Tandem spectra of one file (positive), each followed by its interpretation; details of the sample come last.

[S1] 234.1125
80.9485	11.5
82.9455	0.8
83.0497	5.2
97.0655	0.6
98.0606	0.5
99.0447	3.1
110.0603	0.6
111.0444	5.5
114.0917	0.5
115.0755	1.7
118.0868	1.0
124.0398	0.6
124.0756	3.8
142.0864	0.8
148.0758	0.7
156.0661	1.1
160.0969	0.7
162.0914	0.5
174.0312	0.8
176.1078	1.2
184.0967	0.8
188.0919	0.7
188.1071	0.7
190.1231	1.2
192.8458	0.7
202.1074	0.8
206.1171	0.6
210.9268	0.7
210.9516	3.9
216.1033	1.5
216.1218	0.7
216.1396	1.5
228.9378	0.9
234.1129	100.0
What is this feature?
Ion formula probably C13H16NO3+. This spectrum alone may not be enough to confirm it. Estimated probability 0.64. Observed at 42 s.
Fragment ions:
83.0497 = C5H7O+
97.0655 = C6H9O+
98.0606 = C5H8NO+
99.0447 = C5H7O2+
110.0603 = C6H8NO+
111.0444 = C6H7O2+
114.0917 = C6H12NO+
115.0755 = C6H11O2+
118.0868 = C5H12NO2+
124.0398 = C6H6NO2+
124.0756 = C7H10NO+
142.0864 = C7H12NO2+ (loss of C6H4O)
148.0758 = C9H10NO+ (loss of C4H6O2)
156.0661 = C7H10NO3+ (loss of C6H6)
162.0914 = C10H12NO+ (loss of C3H4O2)
176.1078 = C11H14NO+ (loss of C2H2O2)
184.0967 = C9H14NO3+ (loss of C4H2)
188.1071 = C12H14NO+ (loss of CH2O2)
190.1231 = C12H16NO+ (loss of CO2)
216.1033 = C13H14NO2+ (loss of H2O)
234.1129 = C13H16NO3+ precursor

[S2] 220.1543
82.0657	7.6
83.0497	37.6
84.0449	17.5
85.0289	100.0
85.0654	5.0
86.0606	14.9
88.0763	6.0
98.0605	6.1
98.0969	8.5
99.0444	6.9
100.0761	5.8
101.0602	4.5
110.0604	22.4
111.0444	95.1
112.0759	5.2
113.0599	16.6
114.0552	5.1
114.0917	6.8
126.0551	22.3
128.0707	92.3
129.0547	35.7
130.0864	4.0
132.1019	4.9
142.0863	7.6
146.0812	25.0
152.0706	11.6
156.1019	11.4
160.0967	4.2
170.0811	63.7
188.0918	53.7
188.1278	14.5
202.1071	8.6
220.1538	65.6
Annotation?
Ion C10H22NO4+, likely [M+H]+ of C10H21NO4; structure open. Estimated probability 0.79. Observed at 59 s.
Fragment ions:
82.0657 = C5H8N+
83.0497 = C5H7O+
84.0449 = C4H6NO+
85.0289 = C4H5O2+
85.0654 = C5H9O+
86.0606 = C4H8NO+
88.0763 = C4H10NO+
98.0605 = C5H8NO+
98.0969 = C6H12N+
99.0444 = C5H7O2+
100.0761 = C5H10NO+
101.0602 = C5H9O2+
110.0604 = C6H8NO+
111.0444 = C6H7O2+
112.0759 = C6H10NO+
113.0599 = C6H9O2+
114.0552 = C5H8NO2+
114.0917 = C6H12NO+
130.0864 = C6H12NO2+ (loss of C4H10O2)
132.1019 = C6H14NO2+ (loss of C4H8O2)
142.0863 = C7H12NO2+ (loss of C3H10O2)
146.0812 = C6H12NO3+ (loss of C4H10O)
156.1019 = C8H14NO2+ (loss of C2H8O2)
160.0967 = C7H14NO3+ (loss of C3H8O)
188.1278 = C9H18NO3+ (loss of CH4O)
220.1538 = C10H22NO4+ precursor

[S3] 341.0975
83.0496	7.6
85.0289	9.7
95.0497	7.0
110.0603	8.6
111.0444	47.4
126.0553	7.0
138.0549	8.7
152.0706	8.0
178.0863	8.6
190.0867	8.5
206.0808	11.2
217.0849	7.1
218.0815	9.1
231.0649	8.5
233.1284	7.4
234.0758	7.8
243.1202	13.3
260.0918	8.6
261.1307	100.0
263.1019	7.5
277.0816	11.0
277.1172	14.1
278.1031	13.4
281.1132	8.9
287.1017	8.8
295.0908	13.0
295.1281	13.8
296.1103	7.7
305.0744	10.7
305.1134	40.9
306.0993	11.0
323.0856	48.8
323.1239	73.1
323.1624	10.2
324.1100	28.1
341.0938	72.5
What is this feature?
Ion formula probably C10H23NaO9P+. This ion alone may not settle the call. Observed at 72 s.

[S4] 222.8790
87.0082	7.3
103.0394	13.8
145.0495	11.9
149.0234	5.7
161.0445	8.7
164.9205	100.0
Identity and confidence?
No annotation. Observed at 45 s.

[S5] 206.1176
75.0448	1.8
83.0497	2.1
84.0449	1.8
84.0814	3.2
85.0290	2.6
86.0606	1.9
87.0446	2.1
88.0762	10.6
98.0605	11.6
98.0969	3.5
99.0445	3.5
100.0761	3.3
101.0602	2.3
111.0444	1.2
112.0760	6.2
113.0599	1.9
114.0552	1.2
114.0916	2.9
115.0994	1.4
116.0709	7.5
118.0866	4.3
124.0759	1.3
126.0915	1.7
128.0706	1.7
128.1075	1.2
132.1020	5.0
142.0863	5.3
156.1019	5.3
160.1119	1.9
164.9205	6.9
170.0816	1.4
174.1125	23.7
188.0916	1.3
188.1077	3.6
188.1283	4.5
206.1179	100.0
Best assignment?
Ion formula probably C12H16NO2+. Estimated probability 0.88. Observed at 41 s.
Fragment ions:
75.0448 = C3H7O2+
83.0497 = C5H7O+
84.0449 = C4H6NO+
84.0814 = C5H10N+
85.0290 = C4H5O2+
86.0606 = C4H8NO+
87.0446 = C4H7O2+
88.0762 = C4H10NO+
98.0605 = C5H8NO+
98.0969 = C6H12N+
99.0445 = C5H7O2+
100.0761 = C5H10NO+
101.0602 = C5H9O2+
111.0444 = C6H7O2+ (loss of C6H9N)
112.0760 = C6H10NO+ (loss of C6H6O)
113.0599 = C6H9O2+ (loss of C6H7N)
114.0552 = C5H8NO2+ (loss of C7H8)
114.0916 = C6H12NO+ (loss of C6H4O)
116.0709 = C5H10NO2+ (loss of C7H6)
118.0866 = C5H12NO2+ (loss of C7H4)
124.0759 = C7H10NO+ (loss of C5H6O)
126.0915 = C7H12NO+ (loss of C5H4O)
128.0706 = C6H10NO2+ (loss of C6H6)
142.0863 = C7H12NO2+ (loss of C5H4)
156.1019 = C8H14NO2+ (loss of C4H2)
160.1119 = C11H14N+ (loss of CH2O2)
188.1077 = C12H14NO+ (loss of H2O)
206.1179 = C12H16NO2+ precursor

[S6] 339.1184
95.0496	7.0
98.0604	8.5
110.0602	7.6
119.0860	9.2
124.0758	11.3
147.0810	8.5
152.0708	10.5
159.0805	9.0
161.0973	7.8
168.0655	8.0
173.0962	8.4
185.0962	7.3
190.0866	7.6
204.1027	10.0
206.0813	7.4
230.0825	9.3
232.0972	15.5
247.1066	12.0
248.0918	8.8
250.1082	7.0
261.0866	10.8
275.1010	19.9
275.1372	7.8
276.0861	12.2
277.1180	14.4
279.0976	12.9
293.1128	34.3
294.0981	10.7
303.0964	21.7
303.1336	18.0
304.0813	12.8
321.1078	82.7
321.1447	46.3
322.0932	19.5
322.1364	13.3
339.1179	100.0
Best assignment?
Ion C15H19N2O7+, likely [M+H]+ of C15H18N2O7; structure open. Observed at 113 s.

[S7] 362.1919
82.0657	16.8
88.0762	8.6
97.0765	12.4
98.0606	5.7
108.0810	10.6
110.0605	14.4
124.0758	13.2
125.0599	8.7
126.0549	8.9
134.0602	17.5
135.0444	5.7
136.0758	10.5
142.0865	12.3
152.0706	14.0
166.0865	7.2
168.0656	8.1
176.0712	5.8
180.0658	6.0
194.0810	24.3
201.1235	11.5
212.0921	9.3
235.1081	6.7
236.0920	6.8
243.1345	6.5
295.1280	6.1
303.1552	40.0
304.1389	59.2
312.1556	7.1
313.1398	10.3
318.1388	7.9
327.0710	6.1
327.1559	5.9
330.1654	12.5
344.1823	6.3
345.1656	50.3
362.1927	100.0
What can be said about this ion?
Ion C15H28N3O7+, likely [M+H]+ of C15H27N3O7; structure open. Estimated probability 0.81. Observed at 56 s.
Fragment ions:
82.0657 = C5H8N+
88.0762 = C4H10NO+
97.0765 = C5H9N2+
98.0606 = C5H8NO+
108.0810 = C7H10N+
110.0605 = C6H8NO+
124.0758 = C7H10NO+
125.0599 = C7H9O2+
126.0549 = C6H8NO2+
134.0602 = C8H8NO+
135.0444 = C8H7O2+
136.0758 = C8H10NO+
142.0865 = C7H12NO2+
152.0706 = C8H10NO2+
166.0865 = C9H12NO2+
168.0656 = C8H10NO3+
176.0712 = C10H10NO2+
180.0658 = C9H10NO3+
194.0810 = C10H12NO3+
201.1235 = C9H17N2O3+
212.0921 = C10H14NO4+
235.1081 = C12H15N2O3+
236.0920 = C12H14NO4+
243.1345 = C11H19N2O4+
303.1552 = C13H23N2O6+ (loss of C2H5NO)
312.1556 = C14H22N3O5+ (loss of CH6O2)
313.1398 = C14H21N2O6+ (loss of CH7NO)
327.1559 = C15H23N2O6+ (loss of H2O + NH3)
344.1823 = C15H26N3O6+ (loss of H2O)
345.1656 = C15H25N2O7+ (loss of NH3)
362.1927 = C15H28N3O7+ precursor

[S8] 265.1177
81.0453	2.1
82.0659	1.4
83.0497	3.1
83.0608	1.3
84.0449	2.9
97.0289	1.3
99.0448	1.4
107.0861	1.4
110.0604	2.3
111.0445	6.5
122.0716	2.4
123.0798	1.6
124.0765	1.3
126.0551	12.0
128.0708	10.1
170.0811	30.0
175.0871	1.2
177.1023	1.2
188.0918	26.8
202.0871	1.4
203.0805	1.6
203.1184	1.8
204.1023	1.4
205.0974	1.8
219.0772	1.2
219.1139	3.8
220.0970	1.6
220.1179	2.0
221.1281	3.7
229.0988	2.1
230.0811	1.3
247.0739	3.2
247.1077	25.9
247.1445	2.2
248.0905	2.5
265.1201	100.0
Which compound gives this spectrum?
Ion C13H17N2O4+, likely [M+H]+ of C13H16N2O4; structure open. Estimated probability 0.79. Observed at 81 s.
Fragment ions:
81.0453 = C4H5N2+
82.0659 = C5H8N+
83.0497 = C5H7O+
83.0608 = C4H7N2+
84.0449 = C4H6NO+
97.0289 = C5H5O2+
99.0448 = C5H7O2+
107.0861 = C8H11+
110.0604 = C6H8NO+
111.0445 = C6H7O2+
123.0798 = C8H11O+
124.0765 = C7H10NO+
126.0551 = C6H8NO2+
128.0708 = C6H10NO2+
170.0811 = C8H12NO3+ (loss of C5H5NO)
175.0871 = C10H11N2O+ (loss of C3H6O3)
177.1023 = C10H13N2O+ (loss of C3H4O3)
188.0918 = C8H14NO4+ (loss of C5H3N)
202.0871 = C12H12NO2+ (loss of CH5NO2)
203.1184 = C12H15N2O+ (loss of CH2O3)
204.1023 = C12H14NO2+ (loss of CH3NO2)
205.0974 = C11H13N2O2+ (loss of C2H4O2)
219.0772 = C11H11N2O3+ (loss of C2H6O)
219.1139 = C12H15N2O2+ (loss of CH2O2)
220.0970 = C12H14NO3+ (loss of CH3NO)
221.1281 = C12H17N2O2+ (loss of CO2)
229.0988 = C13H13N2O2+ (loss of 2 H2O)
230.0811 = C13H12NO3+ (loss of H2O + NH3)
247.1077 = C13H15N2O3+ (loss of H2O)
265.1201 = C13H17N2O4+ precursor

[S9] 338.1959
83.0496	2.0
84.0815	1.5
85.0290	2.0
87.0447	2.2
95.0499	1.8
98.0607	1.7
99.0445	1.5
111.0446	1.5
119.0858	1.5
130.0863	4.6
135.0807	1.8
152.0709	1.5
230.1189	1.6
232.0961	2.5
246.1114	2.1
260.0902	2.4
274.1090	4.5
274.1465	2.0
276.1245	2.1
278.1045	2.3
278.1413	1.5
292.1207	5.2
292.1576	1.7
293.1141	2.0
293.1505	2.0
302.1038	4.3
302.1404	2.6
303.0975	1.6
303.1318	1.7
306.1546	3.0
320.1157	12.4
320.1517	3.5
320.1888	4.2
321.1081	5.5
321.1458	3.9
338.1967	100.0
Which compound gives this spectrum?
Composition C18H28NO5+; not identified further. This ion alone may not settle the call. Observed at 160 s.

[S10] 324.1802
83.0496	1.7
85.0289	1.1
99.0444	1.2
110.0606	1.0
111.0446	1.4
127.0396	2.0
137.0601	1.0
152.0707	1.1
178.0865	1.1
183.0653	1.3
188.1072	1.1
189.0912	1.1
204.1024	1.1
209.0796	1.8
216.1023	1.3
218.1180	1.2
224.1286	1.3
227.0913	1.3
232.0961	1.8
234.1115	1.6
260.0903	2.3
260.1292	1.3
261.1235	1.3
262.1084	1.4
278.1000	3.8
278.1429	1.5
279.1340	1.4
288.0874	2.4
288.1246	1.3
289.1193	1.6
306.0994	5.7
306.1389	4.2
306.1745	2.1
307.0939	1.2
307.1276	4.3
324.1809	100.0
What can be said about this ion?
Ion formula probably C17H26NO5+. This ion alone may not settle the call. Observed at 135 s.

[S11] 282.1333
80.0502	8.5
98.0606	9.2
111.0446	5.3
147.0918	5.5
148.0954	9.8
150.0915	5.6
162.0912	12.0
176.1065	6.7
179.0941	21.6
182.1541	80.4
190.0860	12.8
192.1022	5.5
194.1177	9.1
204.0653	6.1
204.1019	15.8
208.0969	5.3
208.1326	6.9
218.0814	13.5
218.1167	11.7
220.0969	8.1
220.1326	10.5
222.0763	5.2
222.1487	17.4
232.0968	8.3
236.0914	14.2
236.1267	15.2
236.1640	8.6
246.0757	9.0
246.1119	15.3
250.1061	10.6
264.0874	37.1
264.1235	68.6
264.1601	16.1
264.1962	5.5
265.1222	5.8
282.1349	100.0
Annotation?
Ion C14H20NO5+, likely [M+H]+ of C14H19NO5; structure open. Estimated probability 0.85. Observed at 175 s.
Fragment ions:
80.0502 = C5H6N+
98.0606 = C5H8NO+
111.0446 = C6H7O2+
150.0915 = C9H12NO+
162.0912 = C10H12NO+
176.1065 = C11H14NO+
179.0941 = C10H13NO2+•
182.1541 = C11H20NO+ (loss of C3O4)
190.0860 = C11H12NO2+ (loss of C3H8O3)
192.1022 = C11H14NO2+ (loss of C3H6O3)
194.1177 = C11H16NO2+ (loss of C3H4O3)
204.0653 = C11H10NO3+ (loss of C3H10O2)
204.1019 = C12H14NO2+ (loss of C2H6O3)
208.0969 = C11H14NO3+ (loss of C3H6O2)
218.0814 = C12H12NO3+ (loss of C2H8O2)
220.0969 = C12H14NO3+ (loss of C2H6O2)
222.0763 = C11H12NO4+ (loss of C3H8O)
232.0968 = C13H14NO3+ (loss of CH6O2)
264.1235 = C14H18NO4+ (loss of H2O)
282.1349 = C14H20NO5+ precursor

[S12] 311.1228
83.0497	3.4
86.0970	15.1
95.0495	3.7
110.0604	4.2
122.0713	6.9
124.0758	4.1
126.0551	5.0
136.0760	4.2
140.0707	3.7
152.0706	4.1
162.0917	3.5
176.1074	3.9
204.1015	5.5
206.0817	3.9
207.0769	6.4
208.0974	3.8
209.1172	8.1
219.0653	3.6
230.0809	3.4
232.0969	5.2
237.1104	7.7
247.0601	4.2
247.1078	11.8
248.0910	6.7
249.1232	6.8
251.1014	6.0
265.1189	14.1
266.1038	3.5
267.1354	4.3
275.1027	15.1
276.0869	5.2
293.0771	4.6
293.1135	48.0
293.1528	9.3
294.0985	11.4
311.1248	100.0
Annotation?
Ion C14H19N2O6+, likely [M+H]+ of C14H18N2O6; structure open. Estimated probability 0.85. Observed at 82 s.
Fragment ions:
83.0497 = C5H7O+
86.0970 = C5H12N+
95.0495 = C6H7O+
110.0604 = C6H8NO+
124.0758 = C7H10NO+
126.0551 = C6H8NO2+
136.0760 = C8H10NO+
140.0707 = C7H10NO2+
152.0706 = C8H10NO2+
162.0917 = C10H12NO+
176.1074 = C11H14NO+
204.1015 = C12H14NO2+
206.0817 = C11H12NO3+
207.0769 = C10H11N2O3+
208.0974 = C11H14NO3+
209.1172 = C12H17O3+
219.0653 = C12H11O4+ (loss of C2H8N2O2)
230.0809 = C13H12NO3+ (loss of CH7NO3)
232.0969 = C13H14NO3+ (loss of CH5NO3)
247.0601 = C13H11O5+ (loss of CH8N2O)
247.1078 = C13H15N2O3+ (loss of CH2O2 + H2O)
249.1232 = C13H17N2O3+ (loss of CH2O3)
265.1189 = C13H17N2O4+ (loss of CH2O2)
266.1038 = C13H16NO5+ (loss of CH3NO)
267.1354 = C13H19N2O4+ (loss of CO2)
275.1027 = C14H15N2O4+ (loss of 2 H2O)
276.0869 = C14H14NO5+ (loss of H2O + NH3)
293.1135 = C14H17N2O5+ (loss of H2O)
294.0985 = C14H16NO6+ (loss of NH3)
311.1248 = C14H19N2O6+ precursor

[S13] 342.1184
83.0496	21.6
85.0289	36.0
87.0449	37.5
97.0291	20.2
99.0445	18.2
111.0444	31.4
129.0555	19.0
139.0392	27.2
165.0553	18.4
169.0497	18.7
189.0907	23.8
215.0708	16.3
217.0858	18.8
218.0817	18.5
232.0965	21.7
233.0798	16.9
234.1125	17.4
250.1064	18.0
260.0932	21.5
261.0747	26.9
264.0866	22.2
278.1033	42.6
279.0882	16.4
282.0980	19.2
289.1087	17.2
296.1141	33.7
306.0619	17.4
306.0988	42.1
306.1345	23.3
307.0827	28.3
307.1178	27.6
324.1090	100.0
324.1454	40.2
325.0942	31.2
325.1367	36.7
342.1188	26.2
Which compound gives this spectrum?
Ion C15H20NO8+, likely [M+H]+ of C15H19NO8; structure open. Estimated probability 0.85. Observed at 145 s.
Fragment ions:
83.0496 = C5H7O+
85.0289 = C4H5O2+
87.0449 = C4H7O2+
97.0291 = C5H5O2+
99.0445 = C5H7O2+
111.0444 = C6H7O2+
129.0555 = C6H9O3+
139.0392 = C7H7O3+
165.0553 = C9H9O3+
169.0497 = C8H9O4+
189.0907 = C12H13O2+
215.0708 = C13H11O3+
217.0858 = C13H13O3+
218.0817 = C12H12NO3+
232.0965 = C13H14NO3+
234.1125 = C13H16NO3+
260.0932 = C14H14NO4+ (loss of CH6O4)
264.0866 = C13H14NO5+ (loss of C2H6O3)
278.1033 = C14H16NO5+ (loss of CH2O2 + H2O)
282.0980 = C13H16NO6+ (loss of C2H4O2)
296.1141 = C14H18NO6+ (loss of CH2O2)
306.0988 = C15H16NO6+ (loss of 2 H2O)
307.0827 = C15H15O7+ (loss of H2O + NH3)
324.1090 = C15H18NO7+ (loss of H2O)
342.1188 = C15H20NO8+ precursor

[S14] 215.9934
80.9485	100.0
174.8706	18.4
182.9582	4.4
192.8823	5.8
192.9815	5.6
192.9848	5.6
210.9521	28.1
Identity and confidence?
Likely inorganic or metal-containing ion. Estimated probability 0.80. Observed at 35 s.

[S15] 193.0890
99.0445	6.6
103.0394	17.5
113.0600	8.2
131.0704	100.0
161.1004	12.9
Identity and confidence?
Ion C8H17O3S+, likely [M]+ of C8H17O3S; structure open. Estimated probability 0.72. Observed at 51 s.
Fragment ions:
99.0445 = C5H7O2+ (loss of C3H10OS)
103.0394 = C4H7O3+ (loss of C4H10S)
113.0600 = C6H9O2+ (loss of C2H8OS)
131.0704 = C6H11O3+ (loss of C2H6S)
Possible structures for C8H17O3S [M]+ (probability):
COC(=O)CC(O)CC[S+](C)C (in silico) (0.14)
not listed (0.86)

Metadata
Source given for the study: environmental samples
Acquired on: Q Exactive
Study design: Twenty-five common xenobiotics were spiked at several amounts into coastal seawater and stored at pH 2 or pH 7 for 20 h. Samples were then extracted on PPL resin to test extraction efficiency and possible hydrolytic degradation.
Dose: 10 ng
Treatment: xenobiotic mix spike
Storage ph: 2
Time: 20 h
Setting: coastal seawater pier
Material: seawater extracted on PPL resin
Dataset: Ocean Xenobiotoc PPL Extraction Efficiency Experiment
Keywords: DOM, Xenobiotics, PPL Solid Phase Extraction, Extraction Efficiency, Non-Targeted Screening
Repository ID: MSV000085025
